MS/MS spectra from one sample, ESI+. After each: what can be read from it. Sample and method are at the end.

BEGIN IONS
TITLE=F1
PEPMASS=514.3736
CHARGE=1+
117.0546 100 C5H9O3+
121.0647 19 C8H9O+
247.2049 16 C17H27O+
85.1010 12 C6H13+
71.0853 11 C5H11+
165.0905 10 C10H13O2+
229.1213 8 C15H17O2+
147.0804 7 C10H11O+
219.1749 7 C15H23O+
309.1187 6
249.0638 6
END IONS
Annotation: C28H52NO7+; most likely C28H48O7 as [M+NH4]+. No structure assigned. Retention 20.3 min.
Possible structures for C28H48O7 [M+NH4]+ (probability): CCCCCCCCCc1ccc(OCCOCCOCCOCCOCCC(=O)OCC)cc1, p=0.37; something else, p=0.63

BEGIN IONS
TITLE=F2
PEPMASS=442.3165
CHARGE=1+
117.0545 100 C5H9O3+
431.9999 32
121.0647 16 C8H9O+
247.2053 15 C17H27O+
165.0910 11 C10H13O2+
152.0147 10
281.9437 9
433.0015 8
405.2670 7
189.0743 7
429.1270 7
405.6693 6
158.1186 6
169.1301 6
85.1007 6 C6H13+
87.0959 6
70.9364 6
59.0491 5 C3H7O+
END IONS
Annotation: Ion formula probably C24H44NO6+. Retention 20.4 min.

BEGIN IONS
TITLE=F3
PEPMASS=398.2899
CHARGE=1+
117.0546 100 C5H9O3+
71.0854 21 C5H11+
85.1011 17 C6H13+
149.0963 15 C10H13O+
133.0649 9 C9H9O+
121.0648 9 C8H9O+
177.0911 7 C11H13O2+
59.0490 7 C3H7O+
135.0806 6 C9H11O+
118.0580 5
57.0698 5 C4H9+
247.2058 5 C17H27O+
149.0596 3
255.1230 2
165.0916 2
105.0698 2
150.0996 2
121.1012 2
END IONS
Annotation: [M+NH4]+ of C22H36O5; a weak lead is methyl 2-[2-[2-(4-nonylphenoxy)ethoxy]ethoxy]acetate, CCCCCCCCCc1ccc(OCCOCCOCC(=O)OC)cc1 or something close to it. Retention 20.4 min.

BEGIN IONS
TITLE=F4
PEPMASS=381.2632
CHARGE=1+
381.2628 100 C22H37O5+ (precursor)
117.0545 65 C5H9O3+
105.0699 18 C8H9+
149.0961 18 C10H13O+
121.0645 12 C8H9O+
197.1328 10 C15H17+
133.0643 10 C9H9O+
119.0852 9 C9H11+
109.1009 8 C8H13+
363.2292 8
59.0490 8 C3H7O+
159.1167 7 C12H15+
107.0851 7 C8H11+
131.0859 7 C10H11+
163.1482 7 C12H19+
95.0846 6 C7H11+
145.1000 6
71.0854 6 C5H11+
END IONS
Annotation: Ion formula probably C22H37O5+. Retention 20.5 min.
Possible structures for C22H36O5 [M+H]+ (probability): aphidicolin-17-monoacetate, CC(=O)OCC1(O)CCC23CC1CC2CCC1C(C)(CO)C(O)CCC13C, p=0.15; Dihydropleuromutilin, CCC1(C)CC(OC(=O)CO)C2(C)C(C)CCC3(CCC(=O)C32)C(C)C1O, p=0.03; something else, p=0.82

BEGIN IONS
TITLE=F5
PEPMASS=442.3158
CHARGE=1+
117.0544 100 C5H9O3+
121.0645 21 C8H9O+
165.0909 13 C10H13O2+
135.0802 11 C9H11O+
87.0439 7 C4H7O2+
59.0489 7 C3H7O+
71.0853 5 C5H11+
85.1009 5 C6H13+
149.0957 5 C10H13O+
163.1110 4
133.0643 3
147.0808 3
153.0902 3
431.9975 2
161.0802 2
93.0693 2
161.0948 2
179.1064 2
END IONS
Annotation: [M+NH4]+ of C24H40O6; a weak lead is CCCCCCCCCc1ccc(OCCOCCOCCOCC(=O)OC)cc1 or something close to it. Retention 20.6 min.
Possible structures for C24H40O6 [M+NH4]+ (probability): CCCCCCCCCc1ccc(OCCOCCOCCOCC(=O)OC)cc1, p=0.43; CCCCCCC(C)(C)c1ccc(OCCOCCOCCOCC(=O)OC)cc1 (in silico), p=0.04; something else, p=0.53

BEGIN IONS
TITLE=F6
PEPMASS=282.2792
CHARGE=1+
97.1010 100 C7H13+
282.2794 100 C18H36NO+ (precursor)
83.0854 88 C6H11+
247.2422 81 C18H31+ loss of H2O + NH3
135.1169 66 C10H15+
114.0913 61 C6H12NO+
111.1168 56 C8H15+
95.0854 54 C7H11+
69.0697 54 C5H9+
149.1326 51 C11H17+
265.2528 51 C18H33O+ loss of NH3
121.1011 50 C9H13+
100.0756 44 C5H10NO+
109.1011 41 C8H13+
81.0697 39 C6H9+
128.1070 36 C7H14NO+
111.0804 36 C7H11O+
97.0646 31 C6H9O+
END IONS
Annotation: A weak lead: FA 18:1 amide, C18H35NO, [M+H]+. Retention 20.6 min.

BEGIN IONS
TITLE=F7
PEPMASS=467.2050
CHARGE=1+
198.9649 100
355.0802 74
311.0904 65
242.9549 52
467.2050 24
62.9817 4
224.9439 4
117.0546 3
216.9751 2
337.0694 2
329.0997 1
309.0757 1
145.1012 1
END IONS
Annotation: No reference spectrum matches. Ranked ion formulas (unconfirmed): C19H35N2O9S+ 0.18. Retention 20.7 min.

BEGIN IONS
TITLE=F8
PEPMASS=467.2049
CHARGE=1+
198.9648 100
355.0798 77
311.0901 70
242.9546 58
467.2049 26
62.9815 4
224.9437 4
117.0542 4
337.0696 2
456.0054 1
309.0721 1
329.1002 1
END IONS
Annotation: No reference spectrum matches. Ranked ion formulas (unconfirmed): C19H35N2O9S+ 0.27. Retention 20.7 min.

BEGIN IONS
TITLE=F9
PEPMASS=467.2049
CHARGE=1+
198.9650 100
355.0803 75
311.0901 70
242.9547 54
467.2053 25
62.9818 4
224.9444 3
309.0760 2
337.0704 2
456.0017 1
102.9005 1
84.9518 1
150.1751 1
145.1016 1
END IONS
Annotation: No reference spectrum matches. Ranked ion formulas (unconfirmed): C19H35N2O9S+ 0.28. Retention 20.9 min.

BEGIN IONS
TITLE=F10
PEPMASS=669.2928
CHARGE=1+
582.2832 100
565.2813 90 C34H37N4O4+
533.2542 80
495.2387 68
481.2240 50 C29H29N4O3+
451.2505 41 C31H33NO2+•
537.2935 38
452.2578 37 C31H34NO2+
609.2742 33
522.2208 26
591.2613 26
496.2469 24 C32H34NO4+
538.2992 22
581.2779 22 C36H39NO6+•
505.2668 22
567.2598 20 C33H35N4O5+
437.2341 20 C28H29N4O+
577.2435 19 C34H33N4O5+ loss of C3H8O3
END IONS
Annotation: Ion formula probably C37H41N4O8+. Retention 21.0 min.

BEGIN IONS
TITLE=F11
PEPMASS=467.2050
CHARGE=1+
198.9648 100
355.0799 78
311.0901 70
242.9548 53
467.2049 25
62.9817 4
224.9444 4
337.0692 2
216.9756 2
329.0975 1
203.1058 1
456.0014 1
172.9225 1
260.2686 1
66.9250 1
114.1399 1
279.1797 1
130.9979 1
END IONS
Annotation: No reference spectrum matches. Ranked ion formulas (unconfirmed): C19H35N2O9S+ 0.38. Retention 21.0 min.

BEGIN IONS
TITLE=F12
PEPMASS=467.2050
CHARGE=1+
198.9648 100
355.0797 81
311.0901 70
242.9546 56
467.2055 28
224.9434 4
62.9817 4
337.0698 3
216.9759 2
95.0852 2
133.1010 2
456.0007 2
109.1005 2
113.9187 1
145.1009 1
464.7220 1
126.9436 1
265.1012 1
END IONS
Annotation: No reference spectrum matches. Ranked ion formulas (unconfirmed): C19H35N2O9S+ 0.10. Retention 21.0 min.

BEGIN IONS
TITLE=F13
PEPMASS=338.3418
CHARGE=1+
97.1010 100 C7H13+
83.0854 86 C6H11+
135.1170 58 C10H15+
95.0854 56 C7H11+
338.3416 51 C22H44NO+ (precursor)
111.1169 49 C8H15+
149.1326 45 C11H17+
109.1011 45 C8H13+
114.0913 42 C6H12NO+
303.3054 42
69.0698 40 C5H9+
121.1010 38 C9H13+
128.1068 34 C7H14NO+
81.0699 33 C6H9+
321.3153 33 C22H41O+ loss of NH3
100.0756 32 C5H10NO+
71.0854 31 C5H11+
111.0804 29 C7H11O+
END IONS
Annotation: C22H44NO+; most likely C22H43NO as [M+H]+. No structure assigned. Retention 21.3 min.

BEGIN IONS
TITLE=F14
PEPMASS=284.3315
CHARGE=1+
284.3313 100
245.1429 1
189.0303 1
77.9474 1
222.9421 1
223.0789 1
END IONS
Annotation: Ion formula probably C19H42N+. Retention 22.0 min.

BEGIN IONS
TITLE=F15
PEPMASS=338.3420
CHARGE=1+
97.1010 100 C7H13+
338.3419 95 C22H44NO+ (precursor)
83.0854 89 C6H11+
256.2637 82 C16H34NO+ loss of C6H10
135.1170 72 C10H15+
121.1011 57 C9H13+
69.0697 52 C5H9+
109.1009 50 C8H13+
81.0697 49 C6H9+
111.1167 49 C8H15+
303.3040 48 C22H39+ loss of H2O + NH3
114.0914 46 C6H12NO+
95.0855 44 C7H11+
149.1326 44 C11H17+
100.0754 37 C5H10NO+
128.1069 36 C7H14NO+
163.1481 31 C12H19+
111.0804 31 C7H11O+
END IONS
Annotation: C22H44NO+; most likely C22H43NO as [M+H]+. No structure assigned. Class: Fatty Acyls. Retention 22.1 min.

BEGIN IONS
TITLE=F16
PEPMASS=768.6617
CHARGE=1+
376.3211 100 C24H42NO2+
126.0549 31 C6H8NO2+
768.6605 17 C48H86N3O4+ (precursor)
348.3246 14 C23H42NO+
358.3121 8
97.1011 8 C7H13+
83.0855 6 C6H11+
69.0698 5 C5H9+
311.7888 4
514.3853 4
732.1552 4
638.4077 3
124.0398 3
204.7879 3
113.0273 3
681.1158 3
96.9108 3
420.3790 3
END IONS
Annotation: Ion formula probably C48H86N3O4+. Retention 22.2 min.

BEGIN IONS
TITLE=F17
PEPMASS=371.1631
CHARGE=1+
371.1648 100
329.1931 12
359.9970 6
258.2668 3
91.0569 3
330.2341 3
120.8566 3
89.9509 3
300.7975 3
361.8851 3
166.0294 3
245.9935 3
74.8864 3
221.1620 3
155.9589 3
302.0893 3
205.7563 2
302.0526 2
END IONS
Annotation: Likely siloxane background ion. This scan alone may not settle the call. Retention 22.2 min.

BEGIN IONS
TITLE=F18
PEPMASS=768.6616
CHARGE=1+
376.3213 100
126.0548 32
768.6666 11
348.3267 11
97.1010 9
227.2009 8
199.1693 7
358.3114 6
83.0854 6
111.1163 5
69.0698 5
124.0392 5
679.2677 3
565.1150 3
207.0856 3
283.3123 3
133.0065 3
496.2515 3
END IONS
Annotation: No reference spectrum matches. No confident formula. Small ions: 126.0548 C6H8NO2+, 111.1163 C8H15+, 97.1010 C7H13+, 83.0854 C6H11+, 69.0698 C5H9+. Retention 22.2 min.

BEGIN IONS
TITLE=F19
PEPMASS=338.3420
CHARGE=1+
97.1011 100 C7H13+
83.0854 79 C6H11+
338.3419 61 C22H44NO+ (precursor)
135.1169 59 C10H15+
95.0854 58 C7H11+
69.0697 54 C5H9+
111.1168 48 C8H15+
149.1325 46 C11H17+
121.1012 46 C9H13+
303.3054 45
109.1011 45 C8H13+
81.0698 41 C6H9+
114.0913 40 C6H12NO+
100.0756 38 C5H10NO+
321.3165 36
128.1067 33 C7H14NO+
71.0854 28 C5H11+
163.1485 28 C12H19+
END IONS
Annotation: C22H44NO+; most likely C22H43NO as [M+H]+. No structure assigned. Retention 22.3 min.

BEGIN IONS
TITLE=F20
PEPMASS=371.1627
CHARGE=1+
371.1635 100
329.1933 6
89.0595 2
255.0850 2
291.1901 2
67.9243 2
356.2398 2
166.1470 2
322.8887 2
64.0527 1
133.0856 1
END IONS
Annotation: Likely siloxane background ion. This scan alone may not settle the call. Retention 22.3 min.

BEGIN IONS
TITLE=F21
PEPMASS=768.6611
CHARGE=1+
376.3210 100 C24H42NO2+
126.0548 36 C6H8NO2+
768.6591 19 C48H86N3O4+ (precursor)
348.3256 11 C23H42NO+
97.1008 10 C7H13+
83.0851 7 C6H11+
358.3084 7
124.0388 6 C6H6NO2+
111.1161 5 C8H15+
69.0696 4
613.4562 3
705.9438 2
347.9252 2
531.1357 2
619.8494 2
728.4119 2
449.0926 2
419.3613 2
END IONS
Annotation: Ion formula probably C48H86N3O4+. Retention 22.3 min.

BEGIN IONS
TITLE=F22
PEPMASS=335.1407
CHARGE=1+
251.0471 100 C12H12O4P+ loss of C6H12
293.0941 11 C15H18O4P+ loss of C3H6
335.1449 3
323.9519 1
264.8523 1
192.1901 1
64.9173 1
81.8872 1
END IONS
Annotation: C18H24O4P+; most likely C18H23O4P as [M+H]+. No structure assigned. Class: Organic phosphoric acids and derivatives. This scan alone may not settle the call. Retention 22.4 min.
Possible structures for C18H23O4P [M+H]+ (probability): bis(2-propan-2-ylphenyl) hydrogen phosphate, CC(C)c1ccccc1OP(=O)(O)Oc1ccccc1C(C)C, p=0.06; bis(4-propan-2-ylphenyl) hydrogen phosphate, CC(C)c1ccc(OP(=O)(O)Oc2ccc(C(C)C)cc2)cc1, p=0.06; bis(3-propan-2-ylphenyl) hydrogen phosphate, CC(C)c1cccc(OP(=O)(O)Oc2cccc(C(C)C)c2)c1, p=0.06; something else, p=0.82

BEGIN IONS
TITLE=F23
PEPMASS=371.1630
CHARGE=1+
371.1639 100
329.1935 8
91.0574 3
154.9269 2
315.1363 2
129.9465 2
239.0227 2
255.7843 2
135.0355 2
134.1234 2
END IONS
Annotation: Likely siloxane background ion. This scan alone may not settle the call. Retention 22.4 min.

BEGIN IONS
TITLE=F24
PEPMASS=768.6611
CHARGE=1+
376.3212 100 C24H42NO2+
126.0550 37 C6H8NO2+
768.6594 14 C48H86N3O4+ (precursor)
358.3107 10 C24H40NO+
83.0852 9 C6H11+
348.3276 8
97.1012 7 C7H13+
377.3253 6
69.0699 5 C5H9+
111.1172 4 C8H15+
124.0392 4 C6H6NO2+
273.2587 3
419.3642 3
236.1674 2
313.9543 2
133.0970 2
369.8074 2
65.0853 2
END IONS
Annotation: Ion formula probably C48H86N3O4+. Retention 22.4 min.

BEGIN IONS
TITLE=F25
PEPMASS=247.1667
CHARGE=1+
124.0868 100 C6H10N3+
165.1137 6 C8H13N4+ loss of C4H6N2
202.0984 5
189.1137 4
247.1703 4
148.0872 2
121.8890 2
232.1246 2
157.1673 2
END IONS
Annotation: Ion formula probably C12H19N6+. Retention 22.4 min.

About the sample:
Source given for the study: environmental samples
Acquired on: Q Exactive
Preparation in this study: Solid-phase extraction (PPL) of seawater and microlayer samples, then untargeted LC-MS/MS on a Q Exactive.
Extract: solid-phase extraction (PPL)
Setting: seaspray mesocosm
Material: dissolved organic matter
Data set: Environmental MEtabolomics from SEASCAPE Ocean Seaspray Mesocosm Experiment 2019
